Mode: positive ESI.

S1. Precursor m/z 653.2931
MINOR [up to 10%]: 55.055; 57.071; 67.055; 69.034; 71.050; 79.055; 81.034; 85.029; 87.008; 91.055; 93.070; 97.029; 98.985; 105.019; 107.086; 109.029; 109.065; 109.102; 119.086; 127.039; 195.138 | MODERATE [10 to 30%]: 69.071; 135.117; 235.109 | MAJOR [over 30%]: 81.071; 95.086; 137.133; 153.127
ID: Formula candidates: C29H50O14P+ 0.73; C34H46NaO11+ 0.23. If right, neutral C29H49O14P, [M+H]+. Assuming C29H50O14P+: assigned ions: 235.109 C10H20O4P+, 153.127 C10H17O+, 137.133 C10H17+, 135.117 C10H15+, 127.039 C6H7O3+, 107.086 C8H11+, 105.019 C3H5O4+, 98.985 H4O4P+, 97.029 C5H5O2+, 95.086 C7H11+, 93.070 C7H9+, 87.008 C3H3O3+, 85.029 C4H5O2+, 81.071 C6H9+, 79.055 C6H7+, 71.050 C4H7O+, 69.071 C5H9+, 67.055 C5H7+, 57.071 C4H9+. Energy setting: 27.5.

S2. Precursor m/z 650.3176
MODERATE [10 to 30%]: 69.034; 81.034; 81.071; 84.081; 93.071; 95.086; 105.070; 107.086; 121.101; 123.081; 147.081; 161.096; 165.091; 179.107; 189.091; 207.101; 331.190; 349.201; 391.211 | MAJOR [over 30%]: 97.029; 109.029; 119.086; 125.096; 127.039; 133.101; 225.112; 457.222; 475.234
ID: Best ion formula, uncertain: C33H48NO12+. Energy setting: 27.5.
Annotated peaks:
  69.034 C4H5O+
  81.034 C5H5O+
  81.071 C6H9+
  93.071 C7H9+
  95.086 C7H11+
  97.029 C5H5O2+
  105.070 C8H9+
  107.086 C8H11+
  109.029 C6H5O2+
  119.086 C9H11+
  121.101 C9H13+
  123.081 C8H11O+
  125.096 C8H13O+
  127.039 C6H7O3+
  133.101 C10H13+
  147.081 C10H11O+
  161.096 C11H13O+
  165.091 C10H13O2+
  179.107 C11H15O2+
  189.091 C12H13O2+
  207.101 C12H15O3+
  225.112 C12H17O4+
  331.190 C20H27O4+
  349.201 C20H29O5+
  391.211 C22H31O6+
  457.222 C26H33O7+ (loss of C7H15NO5)
  475.234 C26H35O8+ (loss of C7H13NO4)

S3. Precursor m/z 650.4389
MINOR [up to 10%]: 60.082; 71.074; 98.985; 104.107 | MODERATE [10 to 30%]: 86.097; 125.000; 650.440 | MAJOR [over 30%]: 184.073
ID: Probably PC 25:1;O, C33H65NO9P, as [M]+. Energy setting: 27.5.
Annotated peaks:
  60.082 C3H10N+
  86.097 C5H12N+
  125.000 C2H6O4P+
  184.073 C5H15NO4P+
  650.440 C33H65NO9P+ precursor

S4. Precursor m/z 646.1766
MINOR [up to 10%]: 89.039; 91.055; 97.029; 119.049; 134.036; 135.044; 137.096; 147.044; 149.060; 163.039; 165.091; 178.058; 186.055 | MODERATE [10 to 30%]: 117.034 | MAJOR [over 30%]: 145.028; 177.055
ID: Best ion formula, uncertain: C30H32NO15+. Energy setting: 27.5.
Annotated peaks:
  89.039 C7H5+
  117.034 C8H5O+
  145.028 C9H5O2+
  147.044 C9H7O2+
  149.060 C9H9O2+
  177.055 C10H9O3+

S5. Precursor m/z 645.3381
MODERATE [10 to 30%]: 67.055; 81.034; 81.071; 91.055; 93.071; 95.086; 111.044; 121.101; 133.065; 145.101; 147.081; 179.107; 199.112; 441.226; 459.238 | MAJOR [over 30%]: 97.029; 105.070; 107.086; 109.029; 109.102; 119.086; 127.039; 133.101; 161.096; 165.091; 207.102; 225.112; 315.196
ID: Small ions: 145.101 C11H13+, 133.101 C10H13+, 127.039 C6H7O3+, 121.101 C9H13+, 119.086 C9H11+, 111.044 C6H7O2+, 109.102 C8H13+, 109.029 C6H5O2+, 107.086 C8H11+, 105.070 C8H9+, 97.029 C5H5O2+, 95.086 C7H11+, 93.071 C7H9+, 91.055 C7H7+, 81.071 C6H9+, 81.034 C5H5O+. Formula candidates: C34H49N2O10+ 0.21. Energy setting: 27.5.

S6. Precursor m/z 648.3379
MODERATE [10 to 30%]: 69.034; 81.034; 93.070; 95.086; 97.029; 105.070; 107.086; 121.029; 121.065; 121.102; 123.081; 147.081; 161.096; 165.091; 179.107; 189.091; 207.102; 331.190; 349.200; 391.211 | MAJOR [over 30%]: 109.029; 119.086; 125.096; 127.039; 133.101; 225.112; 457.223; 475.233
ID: Best ion formula, uncertain: C34H50NO11+. Energy setting: 27.5.
Annotated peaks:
  69.034 C4H5O+
  81.034 C5H5O+
  93.070 C7H9+
  95.086 C7H11+
  97.029 C5H5O2+
  105.070 C8H9+
  107.086 C8H11+
  109.029 C6H5O2+
  119.086 C9H11+
  121.029 C7H5O2+
  121.065 C8H9O+
  121.102 C9H13+
  123.081 C8H11O+
  125.096 C8H13O+
  127.039 C6H7O3+
  133.101 C10H13+
  147.081 C10H11O+
  161.096 C11H13O+
  165.091 C10H13O2+
  179.107 C11H15O2+
  189.091 C12H13O2+
  207.102 C12H15O3+
  225.112 C12H17O4+
  331.190 C20H27O4+
  391.211 C22H31O6+
  457.223 C26H33O7+ (loss of C8H17NO4)
  475.233 C26H35O8+ (loss of C8H15NO3)

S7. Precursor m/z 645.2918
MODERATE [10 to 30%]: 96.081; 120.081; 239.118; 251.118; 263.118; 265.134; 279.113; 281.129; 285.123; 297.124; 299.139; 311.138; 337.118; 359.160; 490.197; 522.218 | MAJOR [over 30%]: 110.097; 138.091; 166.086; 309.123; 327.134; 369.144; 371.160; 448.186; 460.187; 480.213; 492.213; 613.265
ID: Tentatively C=CC1=C(C)C(CC2=NC(=C3c4[nH]c(Cc5[nH]c(C=O)c(C)c5CCO)c(C)c4C(=O)C3C(=O)OC)C(CCC(=O)O)C2C)NC1=O or a related isomer (C35H40N4O8, [M+H]+). Class: Tetrapyrroles and derivatives. Energy setting: 27.5.
Chance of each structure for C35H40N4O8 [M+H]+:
  C=CC1=C(C)C(CC2=NC(=C3c4[nH]c(Cc5[nH]c(C=O)c(C)c5CCO)c(C)c4C(=O)C3C(=O)OC)C(CCC(=O)O)C2C)NC1=O, p=0.17
  none of these, p=0.83
Annotated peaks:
  96.081 C6H10N+
  110.097 C7H12N+
  120.081 C8H10N+
  138.091 C8H12NO+
  166.086 C9H12NO2+
  239.118 C15H15N2O+
  251.118 C16H15N2O+
  263.118 C17H15N2O+
  265.134 C17H17N2O+
  279.113 C17H15N2O2+
  281.129 C17H17N2O2+
  285.123 C16H17N2O3+
  297.124 C17H17N2O3+
  299.139 C17H19N2O3+
  309.123 C18H17N2O3+
  327.134 C18H19N2O4+
  337.118 C19H17N2O4+
  359.160 C19H23N2O5+
  369.144 C20H21N2O5+
  371.160 C20H23N2O5+
  448.186 C25H26N3O5+ (loss of C10H15NO3)
  460.187 C26H26N3O5+ (loss of C9H15NO3)
  480.213 C26H30N3O6+ (loss of C9H11NO2)
  490.197 C27H28N3O6+ (loss of C8H13NO2)
  492.213 C27H30N3O6+ (loss of C8H11NO2)
  613.265 C34H37N4O7+ (loss of CH4O)

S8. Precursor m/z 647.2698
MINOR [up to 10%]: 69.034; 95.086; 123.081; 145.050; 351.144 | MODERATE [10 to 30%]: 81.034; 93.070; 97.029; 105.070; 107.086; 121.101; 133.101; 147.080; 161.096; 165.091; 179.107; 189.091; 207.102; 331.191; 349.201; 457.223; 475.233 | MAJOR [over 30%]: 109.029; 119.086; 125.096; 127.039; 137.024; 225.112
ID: Best ion formula, uncertain: C33H43O13+. Energy setting: 27.5.
Annotated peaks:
  69.034 C4H5O+
  81.034 C5H5O+
  93.070 C7H9+
  95.086 C7H11+
  97.029 C5H5O2+
  105.070 C8H9+
  107.086 C8H11+
  109.029 C6H5O2+
  119.086 C9H11+
  121.101 C9H13+
  123.081 C8H11O+
  125.096 C8H13O+
  127.039 C6H7O3+
  133.101 C10H13+
  137.024 C7H5O3+
  145.050 C6H9O4+
  147.080 C10H11O+
  161.096 C11H13O+
  165.091 C10H13O2+
  179.107 C11H15O2+
  189.091 C12H13O2+
  207.102 C12H15O3+
  225.112 C12H17O4+
  331.191 C20H27O4+
  349.201 C20H29O5+
  351.144 C18H23O7+
  457.223 C26H33O7+ (loss of C7H10O6)
  475.233 C26H35O8+ (loss of C7H8O5)

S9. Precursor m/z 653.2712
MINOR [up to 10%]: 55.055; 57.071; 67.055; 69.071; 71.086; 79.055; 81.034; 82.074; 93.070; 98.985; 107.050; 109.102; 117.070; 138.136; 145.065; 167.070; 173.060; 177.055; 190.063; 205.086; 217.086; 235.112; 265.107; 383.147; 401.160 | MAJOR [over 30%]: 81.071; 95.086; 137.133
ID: Small ions: 137.133 C10H17+, 95.086 C7H11+, 81.071 C6H9+, 79.055 C6H7+. Formula candidates: C37H42NaO9+ 0.14. Energy setting: 27.5.

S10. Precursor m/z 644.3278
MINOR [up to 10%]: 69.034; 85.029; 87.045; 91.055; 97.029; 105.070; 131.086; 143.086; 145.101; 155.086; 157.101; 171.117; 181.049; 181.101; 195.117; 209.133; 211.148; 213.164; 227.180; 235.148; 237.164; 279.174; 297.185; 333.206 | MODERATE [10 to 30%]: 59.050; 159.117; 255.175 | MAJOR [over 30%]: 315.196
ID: Ion C31H50NO13+, likely [M+NH4]+ of C31H46O13; structure open. Energy setting: 27.5.
Chance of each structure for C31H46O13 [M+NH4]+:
  CC1CCC2(C)C(C(=O)OC3OC(COC4OCC(O)(CO)C4O)C(O)C(O)C3O)=CCCC2C1(C)CCC1=CC(=O)OC1, p=0.14
  none of these, p=0.86
Annotated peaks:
  59.050 C3H7O+
  69.034 C4H5O+
  105.070 C8H9+
  131.086 C10H11+
  155.086 C12H11+
  157.101 C12H13+
  159.117 C12H15+
  171.117 C13H15+
  195.117 C15H15+
  211.148 C16H19+
  213.164 C16H21+
  227.180 C17H23+
  237.164 C18H21+
  255.175 C18H23O+
  279.174 C20H23O+
  297.185 C20H25O2+
  315.196 C20H27O3+

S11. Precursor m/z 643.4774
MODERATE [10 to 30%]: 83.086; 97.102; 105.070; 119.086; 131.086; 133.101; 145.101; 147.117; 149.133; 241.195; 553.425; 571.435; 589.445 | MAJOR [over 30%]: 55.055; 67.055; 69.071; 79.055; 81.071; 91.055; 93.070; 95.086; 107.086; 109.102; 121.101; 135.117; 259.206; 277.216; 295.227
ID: Mass differences fit 3 H2O to 589.445. Formula candidates: C36H67O9+ 0.70. If right, neutral C36H66O9, [M+H]+. Assuming C36H67O9+: main product ions: 571.435 C36H59O5+, 553.425 C36H57O4+, 295.227 C18H31O3+, 277.216 C18H29O2+, 259.206 C18H27O+, 241.195 C18H25+, 149.133 C11H17+, 147.117 C11H15+, 145.101 C11H13+, 135.117 C10H15+, 133.101 C10H13+, 131.086 C10H11+, 121.101 C9H13+, 119.086 C9H11+, 109.102 C8H13+, 107.086 C8H11+, 105.070 C8H9+, 97.102 C7H13+, 95.086 C7H11+, 93.070 C7H9+, 91.055 C7H7+, 83.086 C6H11+, 81.071 C6H9+, 79.055 C6H7+, 69.071 C5H9+, 67.055 C5H7+, 55.055 C4H7+. Energy setting: 27.5.

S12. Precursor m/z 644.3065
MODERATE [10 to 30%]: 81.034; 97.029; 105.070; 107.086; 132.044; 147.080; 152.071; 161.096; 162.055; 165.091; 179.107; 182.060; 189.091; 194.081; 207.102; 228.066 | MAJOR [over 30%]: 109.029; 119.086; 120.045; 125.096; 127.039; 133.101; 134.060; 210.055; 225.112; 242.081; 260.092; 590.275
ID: Mass differences fit 3 H2O to 590.275. Formula candidates: C34H46NO11+ 0.82. Assuming C34H46NO11+: assigned ions: 590.275 C34H40NO8+, 260.092 C14H14NO4+, 242.081 C14H12NO3+, 228.066 C13H10NO3+, 225.112 C12H17O4+, 210.055 C13H8NO2+, 207.102 C12H15O3+, 194.081 C10H12NO3+, 189.091 C12H13O2+, 182.060 C12H8NO+, 179.107 C11H15O2+, 165.091 C10H13O2+, 162.055 C9H8NO2+, 161.096 C11H13O+, 152.071 C8H10NO2+, 147.080 C10H11O+, 134.060 C8H8NO+, 133.101 C10H13+, 132.044 C8H6NO+, 127.039 C6H7O3+, 125.096 C8H13O+, 120.045 C7H6NO+, 119.086 C9H11+, 109.029 C6H5O2+, 107.086 C8H11+, 105.070 C8H9+, 97.029 C5H5O2+, 81.034 C5H5O+. Energy setting: 27.5.

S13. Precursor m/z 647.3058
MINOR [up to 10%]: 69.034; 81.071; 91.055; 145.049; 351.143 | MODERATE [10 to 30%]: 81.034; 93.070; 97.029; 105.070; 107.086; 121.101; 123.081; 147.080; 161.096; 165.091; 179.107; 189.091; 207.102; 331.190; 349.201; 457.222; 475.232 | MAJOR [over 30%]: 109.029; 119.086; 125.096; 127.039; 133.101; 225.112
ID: Best ion formula, uncertain: C34H47O12+. Energy setting: 27.5.
Annotated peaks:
  69.034 C4H5O+
  81.034 C5H5O+
  81.071 C6H9+
  91.055 C7H7+
  93.070 C7H9+
  97.029 C5H5O2+
  105.070 C8H9+
  107.086 C8H11+
  109.029 C6H5O2+
  119.086 C9H11+
  121.101 C9H13+
  123.081 C8H11O+
  125.096 C8H13O+
  127.039 C6H7O3+
  133.101 C10H13+
  145.049 C6H9O4+
  147.080 C10H11O+
  161.096 C11H13O+
  165.091 C10H13O2+
  179.107 C11H15O2+
  189.091 C12H13O2+
  207.102 C12H15O3+
  225.112 C12H17O4+
  331.190 C20H27O4+
  349.201 C20H29O5+
  457.222 C26H33O7+ (loss of C8H14O5)
  475.232 C26H35O8+ (loss of C8H12O4)

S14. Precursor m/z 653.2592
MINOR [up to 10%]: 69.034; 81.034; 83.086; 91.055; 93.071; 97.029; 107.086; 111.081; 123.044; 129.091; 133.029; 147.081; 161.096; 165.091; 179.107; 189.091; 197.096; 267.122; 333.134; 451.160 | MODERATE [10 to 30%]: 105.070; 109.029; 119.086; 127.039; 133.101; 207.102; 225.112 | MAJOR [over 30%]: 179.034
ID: Formula candidates: C35H41O12+ 0.66. If right, neutral C35H40O12, [M+H]+. Assuming C35H41O12+: fragment formulas: 451.160 C22H27O10+, 333.134 C18H21O6+, 267.122 C14H19O5+, 225.112 C12H17O4+, 207.102 C12H15O3+, 197.096 C14H13O+, 189.091 C12H13O2+, 179.107 C11H15O2+, 179.034 C9H7O4+, 165.091 C10H13O2+, 161.096 C11H13O+, 147.081 C10H11O+, 133.101 C10H13+, 133.029 C8H5O2+, 129.091 C7H13O2+, 127.039 C6H7O3+, 123.044 C7H7O2+, 119.086 C9H11+, 111.081 C7H11O+, 109.029 C6H5O2+, 107.086 C8H11+, 105.070 C8H9+, 97.029 C5H5O2+, 93.071 C7H9+, 91.055 C7H7+, 83.086 C6H11+, 81.034 C5H5O+, 69.034 C4H5O+. Energy setting: 27.5.

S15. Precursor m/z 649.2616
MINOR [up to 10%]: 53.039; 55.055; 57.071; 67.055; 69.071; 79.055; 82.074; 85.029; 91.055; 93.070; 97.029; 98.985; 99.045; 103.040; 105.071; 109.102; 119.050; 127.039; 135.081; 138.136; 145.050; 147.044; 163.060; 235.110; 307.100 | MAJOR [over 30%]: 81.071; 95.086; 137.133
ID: Small ions: 137.133 C10H17+, 127.039 C6H7O3+, 95.086 C7H11+, 91.055 C7H7+, 81.071 C6H9+, 79.055 C6H7+. Formula candidates: C34H42NaO11+ 0.23. Energy setting: 27.5.

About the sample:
Species named by the depositors: Solidago canadensis
Instrument: Q Exactive
Data set: Reference metabolome of Solidago canadensis, several tissues, redundant spectra removed
